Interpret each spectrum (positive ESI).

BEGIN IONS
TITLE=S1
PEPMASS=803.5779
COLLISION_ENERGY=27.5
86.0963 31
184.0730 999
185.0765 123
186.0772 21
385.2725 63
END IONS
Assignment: Tentative composition C47H81NO7P+. The spectrum may be mixed. Observed at 20.5 min.

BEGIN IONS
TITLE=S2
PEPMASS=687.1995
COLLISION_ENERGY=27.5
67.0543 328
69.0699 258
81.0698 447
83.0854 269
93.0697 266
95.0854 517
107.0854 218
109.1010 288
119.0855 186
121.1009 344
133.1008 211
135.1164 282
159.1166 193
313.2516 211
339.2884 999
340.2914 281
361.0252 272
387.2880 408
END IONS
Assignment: By mass alone: 159.1166 C12H15+, 135.1164 C10H15+, 133.1008 C10H13+, 121.1009 C9H13+, 119.0855 C9H11+, 109.1010 C8H13+, 107.0854 C8H11+, 95.0854 C7H11+, 93.0697 C7H9+, 83.0854 C6H11+, 81.0698 C6H9+, 69.0699 C5H9+, 67.0543 C5H7+. The spectrum may be mixed. Observed at 20.4 min.

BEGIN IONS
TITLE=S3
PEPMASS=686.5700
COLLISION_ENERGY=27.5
73.0468 270
81.0698 398 C6H9+
83.0852 225 C6H11+
91.0576 500
95.0853 424 C7H11+
109.1010 235 C8H13+
121.1009 283 C9H13+
135.1163 230 C10H15+
167.0553 312
225.0421 251
239.0941 389 C15H13NO2+•
339.2884 999 C21H39O3+
357.0670 271
359.0274 608
360.0280 438
361.0253 764
387.2876 469 C25H39O3+
431.0861 223
END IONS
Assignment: Tentative composition C43H76NO5+. The spectrum may be mixed. Observed at 20.4 min.

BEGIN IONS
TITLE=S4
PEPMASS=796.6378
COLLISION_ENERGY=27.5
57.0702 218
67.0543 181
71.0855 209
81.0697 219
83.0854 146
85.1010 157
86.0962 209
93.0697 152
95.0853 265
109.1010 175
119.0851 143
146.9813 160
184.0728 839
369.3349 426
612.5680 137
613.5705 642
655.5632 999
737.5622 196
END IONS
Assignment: By mass alone: 119.0851 C9H11+, 109.1010 C8H13+, 95.0853 C7H11+, 93.0697 C7H9+, 86.0962 C5H12N+, 85.1010 C6H13+, 83.0854 C6H11+, 81.0697 C6H9+, 71.0855 C5H11+, 67.0543 C5H7+, 57.0702 C4H9+. The spectrum may be mixed. Observed at 20.4 min.

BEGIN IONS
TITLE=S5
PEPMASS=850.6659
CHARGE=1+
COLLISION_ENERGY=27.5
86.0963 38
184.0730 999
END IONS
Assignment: Probably PC O-42:5, C50H92NO7P, as [M+H]+. Observed at 20.4 min.

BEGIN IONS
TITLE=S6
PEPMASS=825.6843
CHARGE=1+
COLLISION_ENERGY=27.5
86.0962 55 C5H12N+
146.9815 69
184.0729 999
185.0762 29
642.5496 22
END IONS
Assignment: Tentatively the lipid SM 43:3;O2 (C48H93N2O6P, [M+H]+). Observed at 20.4 min.

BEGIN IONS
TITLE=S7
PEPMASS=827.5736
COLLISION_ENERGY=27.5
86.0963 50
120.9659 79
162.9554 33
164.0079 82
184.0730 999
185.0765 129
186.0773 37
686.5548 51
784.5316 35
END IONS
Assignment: Tentative composition C47H82NNaO7P+. The selected precursor is its M+1 isotope peak. Observed at 20.5 min.

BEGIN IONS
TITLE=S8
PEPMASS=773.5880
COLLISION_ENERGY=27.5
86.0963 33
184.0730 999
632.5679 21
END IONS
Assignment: Tentative composition C43H83NO8P+. The spectrum may be mixed. Observed at 20.5 min.

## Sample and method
Mass spectrometer: Thermo Q Exactive Orbitrap
Sample metadata: method: positive mode; run type: pooled QC; treatment: Control Diet; material: Heart; genotype: CHCHD10 S55L Het; chromatography: Reversed phase; Imtakt Cadenza CD-C18 (150 x 2.1mm, 3um)
Study: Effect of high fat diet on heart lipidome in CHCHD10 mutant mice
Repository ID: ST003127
